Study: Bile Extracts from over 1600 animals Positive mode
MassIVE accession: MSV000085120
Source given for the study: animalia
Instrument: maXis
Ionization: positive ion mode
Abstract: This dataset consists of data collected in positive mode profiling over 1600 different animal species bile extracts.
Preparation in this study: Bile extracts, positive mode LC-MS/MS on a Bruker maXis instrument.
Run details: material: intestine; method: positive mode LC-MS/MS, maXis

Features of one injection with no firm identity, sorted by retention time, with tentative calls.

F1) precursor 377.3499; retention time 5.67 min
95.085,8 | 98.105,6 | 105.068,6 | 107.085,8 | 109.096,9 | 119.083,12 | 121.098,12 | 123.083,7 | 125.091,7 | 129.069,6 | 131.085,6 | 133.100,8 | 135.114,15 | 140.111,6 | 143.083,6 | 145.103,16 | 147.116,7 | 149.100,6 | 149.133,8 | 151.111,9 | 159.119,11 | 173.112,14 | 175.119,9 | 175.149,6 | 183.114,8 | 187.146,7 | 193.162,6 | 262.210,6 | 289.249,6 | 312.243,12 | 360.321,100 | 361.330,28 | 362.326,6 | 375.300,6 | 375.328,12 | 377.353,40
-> A weak lead: FA 20:3 amide of putrescine, C24H44N2O, [M+H]+.
Assigned peaks: 95.085 C7H11+; 107.085 C8H11+; 129.069 C10H9+; 131.085 C10H11+; 133.100 C10H13+; 143.083 C11H11+; 147.116 C11H15+; 151.111 C10H15O+; 187.146 C14H19+; 289.249 C20H33O+; 360.321 C24H42NO+; 377.353 C24H45N2O+ (precursor)

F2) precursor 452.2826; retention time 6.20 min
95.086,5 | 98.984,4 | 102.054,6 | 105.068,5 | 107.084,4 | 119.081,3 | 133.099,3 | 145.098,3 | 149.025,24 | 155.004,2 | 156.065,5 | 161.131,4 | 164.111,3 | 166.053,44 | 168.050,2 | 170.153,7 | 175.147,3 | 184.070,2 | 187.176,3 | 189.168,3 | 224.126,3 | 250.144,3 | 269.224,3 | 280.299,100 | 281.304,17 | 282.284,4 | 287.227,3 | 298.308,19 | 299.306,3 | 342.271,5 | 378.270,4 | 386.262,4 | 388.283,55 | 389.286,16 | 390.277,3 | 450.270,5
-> By mass alone: 102.054 C4H8NO2+. Tentative formulas, best first: C25H42NO4S+ (85% of fragment height). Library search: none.

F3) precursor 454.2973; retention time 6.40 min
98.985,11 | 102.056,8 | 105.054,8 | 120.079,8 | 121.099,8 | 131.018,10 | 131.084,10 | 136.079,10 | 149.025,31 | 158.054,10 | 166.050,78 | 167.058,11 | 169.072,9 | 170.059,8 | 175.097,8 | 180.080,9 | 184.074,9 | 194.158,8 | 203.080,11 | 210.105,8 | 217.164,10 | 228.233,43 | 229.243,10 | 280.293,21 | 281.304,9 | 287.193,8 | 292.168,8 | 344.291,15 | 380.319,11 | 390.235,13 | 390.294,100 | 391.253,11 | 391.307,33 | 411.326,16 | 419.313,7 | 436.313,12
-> Best ion formula, uncertain: C25H44NO4S+.

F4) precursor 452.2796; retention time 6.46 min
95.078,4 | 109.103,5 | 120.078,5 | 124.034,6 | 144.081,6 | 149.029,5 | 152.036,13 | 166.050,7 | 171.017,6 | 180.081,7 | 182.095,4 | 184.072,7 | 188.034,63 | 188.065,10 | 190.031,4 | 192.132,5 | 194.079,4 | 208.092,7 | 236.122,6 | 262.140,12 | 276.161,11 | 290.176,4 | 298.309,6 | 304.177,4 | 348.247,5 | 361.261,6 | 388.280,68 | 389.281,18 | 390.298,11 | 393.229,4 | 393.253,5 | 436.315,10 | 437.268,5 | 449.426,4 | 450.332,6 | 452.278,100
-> C23H43NNaO4S+; most likely C23H43NO4S as [M+Na]+. No structure assigned. Class: Carboxylic acids and derivatives. This scan alone may not settle the call.
Assigned peaks: 120.078 C6H11NNa+; 144.081 C10H10N+; 152.036 C4H10NO3S+; 194.079 C10H12NO3+; 208.092 C9H15NNaO3+; 262.140 C13H21NNaO3+; 276.161 C13H26NO3S+; 290.176 C14H28NO3S+; 298.309 C19H40NO+; 348.247 C19H35NNaO3+; 388.280 C22H39NNaO3+; 390.298 C22H41NNaO3+; 452.278 C23H43NNaO4S+ (precursor)

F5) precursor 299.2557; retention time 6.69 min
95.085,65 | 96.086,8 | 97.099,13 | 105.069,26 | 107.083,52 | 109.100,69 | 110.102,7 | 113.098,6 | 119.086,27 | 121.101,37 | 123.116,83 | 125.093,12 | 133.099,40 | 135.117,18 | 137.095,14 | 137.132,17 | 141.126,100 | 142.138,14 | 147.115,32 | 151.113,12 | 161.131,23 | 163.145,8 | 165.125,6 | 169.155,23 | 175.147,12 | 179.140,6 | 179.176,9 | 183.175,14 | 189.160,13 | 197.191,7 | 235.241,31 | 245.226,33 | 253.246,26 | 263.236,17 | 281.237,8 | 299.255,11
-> Tentatively 10-Oxooctadecanoic acid, CCCCCCCCC(=O)CCCCCCCCC(=O)O (C18H34O3, [M+H]+). Class: Fatty Acyls.
Chance of each structure for C18H34O3 [M+H]+: 0.61 10-Oxooctadecanoic acid, CCCCCCCCC(=O)CCCCCCCCC(=O)O; 0.39 none of these
Assigned peaks: 95.085 C7H11+; 97.099 C7H13+; 105.069 C8H9+; 109.100 C8H13+; 119.086 C9H11+; 121.101 C9H13+; 123.116 C9H15+; 133.099 C10H13+; 137.095 C9H13O+; 137.132 C10H17+; 141.126 C9H17O+; 147.115 C11H15+; 161.131 C12H17+; 235.241 C17H31+; 245.226 C18H29+; 263.236 C18H31O+; 299.255 C18H35O3+ (precursor)

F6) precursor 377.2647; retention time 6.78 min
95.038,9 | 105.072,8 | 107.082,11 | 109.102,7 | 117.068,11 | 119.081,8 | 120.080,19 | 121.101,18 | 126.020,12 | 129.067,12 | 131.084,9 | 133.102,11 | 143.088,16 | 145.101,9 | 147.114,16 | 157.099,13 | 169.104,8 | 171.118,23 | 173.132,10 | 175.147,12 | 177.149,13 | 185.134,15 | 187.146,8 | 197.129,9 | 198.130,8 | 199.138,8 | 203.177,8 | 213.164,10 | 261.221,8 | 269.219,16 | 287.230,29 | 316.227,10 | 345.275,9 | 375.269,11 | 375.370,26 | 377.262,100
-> By mass alone: 173.132 C13H17+, 145.101 C11H13+, 131.084 C10H11+, 121.101 C9H13+, 120.080 C8H10N+, 109.102 C8H13+. Often a marker: 120.080 (phenylalanine immonium); isomers are possible. No formula scored well. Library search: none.

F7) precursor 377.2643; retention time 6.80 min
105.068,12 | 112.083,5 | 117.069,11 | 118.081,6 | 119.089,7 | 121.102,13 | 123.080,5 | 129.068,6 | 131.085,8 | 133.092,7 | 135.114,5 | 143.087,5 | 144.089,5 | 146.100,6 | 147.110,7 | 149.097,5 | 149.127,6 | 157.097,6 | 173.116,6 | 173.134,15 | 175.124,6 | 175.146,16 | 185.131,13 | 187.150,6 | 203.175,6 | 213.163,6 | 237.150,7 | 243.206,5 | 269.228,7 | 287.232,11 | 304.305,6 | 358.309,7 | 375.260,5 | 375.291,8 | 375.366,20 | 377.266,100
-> Composition C21H38NaO4+; not identified further. Another ion of the same compound would help confirm this.

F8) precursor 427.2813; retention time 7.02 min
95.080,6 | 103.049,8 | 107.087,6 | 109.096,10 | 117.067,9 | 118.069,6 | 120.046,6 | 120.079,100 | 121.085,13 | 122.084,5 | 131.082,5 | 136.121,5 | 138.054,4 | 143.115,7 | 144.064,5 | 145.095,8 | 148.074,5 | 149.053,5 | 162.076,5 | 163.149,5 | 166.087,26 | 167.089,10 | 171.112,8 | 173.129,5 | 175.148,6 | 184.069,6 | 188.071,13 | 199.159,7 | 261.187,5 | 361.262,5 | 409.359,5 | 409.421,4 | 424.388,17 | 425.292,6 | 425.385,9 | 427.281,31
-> By mass alone: 145.095 C6H13N2O2+, 144.064 C6H10NO3+. No formula scored well. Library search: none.

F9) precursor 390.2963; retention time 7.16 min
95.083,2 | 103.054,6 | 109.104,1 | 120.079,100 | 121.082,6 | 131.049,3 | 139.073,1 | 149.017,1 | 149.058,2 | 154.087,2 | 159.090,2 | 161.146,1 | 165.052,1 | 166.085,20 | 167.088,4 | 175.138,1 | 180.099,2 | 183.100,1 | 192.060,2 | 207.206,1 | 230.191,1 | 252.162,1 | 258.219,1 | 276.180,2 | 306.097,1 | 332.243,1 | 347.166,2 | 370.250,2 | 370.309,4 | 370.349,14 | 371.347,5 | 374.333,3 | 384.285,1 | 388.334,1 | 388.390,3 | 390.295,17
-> [M+H]+ of C24H39NO3; a weak lead is Phe-C15:0, CCCCCCCCCCCCCCC(=O)NC(Cc1ccccc1)C(=O)O or something close to it. This scan alone may not settle the call.
Chance of each structure for C24H39NO3 [M+H]+: 0.20 Phe-C15:0, CCCCCCCCCCCCCCC(=O)NC(Cc1ccccc1)C(=O)O; 0.80 none of these
Assigned peaks: 103.054 C8H7+; 120.079 C8H10N+; 166.085 C9H12NO2+; 390.295 C24H40NO3+ (precursor)

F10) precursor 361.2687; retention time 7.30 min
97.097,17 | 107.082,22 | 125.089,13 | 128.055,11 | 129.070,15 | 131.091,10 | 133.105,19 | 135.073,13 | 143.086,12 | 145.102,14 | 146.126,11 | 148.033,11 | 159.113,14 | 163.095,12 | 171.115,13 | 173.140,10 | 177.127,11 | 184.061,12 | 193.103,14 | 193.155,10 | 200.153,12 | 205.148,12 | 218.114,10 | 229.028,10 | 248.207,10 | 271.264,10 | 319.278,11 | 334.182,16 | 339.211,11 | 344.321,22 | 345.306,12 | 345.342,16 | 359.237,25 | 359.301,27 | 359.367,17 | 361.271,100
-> Best ion formula, uncertain: C21H38NaO3+. Another ion of the same compound would help confirm this.

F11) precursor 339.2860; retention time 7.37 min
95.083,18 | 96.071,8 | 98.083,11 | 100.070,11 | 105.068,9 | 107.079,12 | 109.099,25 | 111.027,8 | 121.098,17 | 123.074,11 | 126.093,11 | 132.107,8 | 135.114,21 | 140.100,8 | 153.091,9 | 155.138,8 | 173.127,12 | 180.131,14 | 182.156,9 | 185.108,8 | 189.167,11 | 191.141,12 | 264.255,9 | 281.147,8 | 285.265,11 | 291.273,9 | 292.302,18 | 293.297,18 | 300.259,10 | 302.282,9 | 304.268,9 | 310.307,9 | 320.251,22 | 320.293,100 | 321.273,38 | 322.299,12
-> Best ion formula, uncertain: C21H39O3+. This scan alone may not settle the call.

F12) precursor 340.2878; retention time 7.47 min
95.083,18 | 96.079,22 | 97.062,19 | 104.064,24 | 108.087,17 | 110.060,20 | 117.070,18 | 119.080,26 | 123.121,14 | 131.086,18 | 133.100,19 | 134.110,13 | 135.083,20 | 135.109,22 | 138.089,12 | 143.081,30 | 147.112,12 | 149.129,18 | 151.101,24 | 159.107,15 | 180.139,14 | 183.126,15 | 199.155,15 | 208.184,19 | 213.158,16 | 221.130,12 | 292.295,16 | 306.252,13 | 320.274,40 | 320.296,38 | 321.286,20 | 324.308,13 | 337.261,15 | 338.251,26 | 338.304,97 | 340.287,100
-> By mass alone: 131.086 C10H11+, 119.080 C4H11N2O2+, 117.070 C9H9+. No formula scored well. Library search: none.

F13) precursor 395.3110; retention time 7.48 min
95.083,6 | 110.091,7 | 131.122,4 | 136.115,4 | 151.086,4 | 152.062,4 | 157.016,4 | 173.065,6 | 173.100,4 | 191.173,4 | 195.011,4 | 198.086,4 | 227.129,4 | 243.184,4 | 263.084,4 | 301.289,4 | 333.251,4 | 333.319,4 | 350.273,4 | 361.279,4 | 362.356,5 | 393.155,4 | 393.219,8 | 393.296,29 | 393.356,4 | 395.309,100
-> Best ion formula, uncertain: C22H44NaO4+. Another ion of the same compound would help confirm this.

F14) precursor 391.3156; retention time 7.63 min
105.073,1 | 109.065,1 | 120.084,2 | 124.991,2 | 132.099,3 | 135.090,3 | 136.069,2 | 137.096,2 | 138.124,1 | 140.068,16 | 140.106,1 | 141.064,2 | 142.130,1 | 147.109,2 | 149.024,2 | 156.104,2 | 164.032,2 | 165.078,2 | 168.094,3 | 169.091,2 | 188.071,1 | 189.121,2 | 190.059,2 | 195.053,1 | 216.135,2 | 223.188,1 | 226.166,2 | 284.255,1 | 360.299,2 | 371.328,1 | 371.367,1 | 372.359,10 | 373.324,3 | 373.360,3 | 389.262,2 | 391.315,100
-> By mass alone: 137.096 C9H13O+, 109.065 C7H9O+. No formula scored well. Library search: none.

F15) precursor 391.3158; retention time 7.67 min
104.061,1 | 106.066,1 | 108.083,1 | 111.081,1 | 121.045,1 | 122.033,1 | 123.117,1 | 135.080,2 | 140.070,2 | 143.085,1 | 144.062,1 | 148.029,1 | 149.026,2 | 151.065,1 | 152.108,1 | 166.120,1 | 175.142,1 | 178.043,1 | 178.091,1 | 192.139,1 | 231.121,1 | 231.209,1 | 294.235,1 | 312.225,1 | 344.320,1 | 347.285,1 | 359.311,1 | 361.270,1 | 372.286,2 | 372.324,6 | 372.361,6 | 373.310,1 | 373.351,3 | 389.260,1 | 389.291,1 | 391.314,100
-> By mass alone: 143.085 C11H11+, 123.117 C9H15+. No formula scored well. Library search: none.

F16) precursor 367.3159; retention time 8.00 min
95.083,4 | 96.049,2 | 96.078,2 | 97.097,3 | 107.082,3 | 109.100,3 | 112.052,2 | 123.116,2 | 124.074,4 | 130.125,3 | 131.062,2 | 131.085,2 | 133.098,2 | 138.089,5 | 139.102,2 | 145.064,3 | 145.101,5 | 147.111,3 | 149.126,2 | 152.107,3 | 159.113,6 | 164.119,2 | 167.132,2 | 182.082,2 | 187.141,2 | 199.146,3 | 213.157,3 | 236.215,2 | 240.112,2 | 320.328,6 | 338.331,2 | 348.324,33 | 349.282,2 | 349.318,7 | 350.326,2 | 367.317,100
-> By mass alone: 152.107 C9H14NO+, 147.111 C6H15N2O2+, 145.101 C11H13+, 131.085 C10H11+, 123.116 C9H15+, 109.100 C8H13+. No formula scored well. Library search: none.
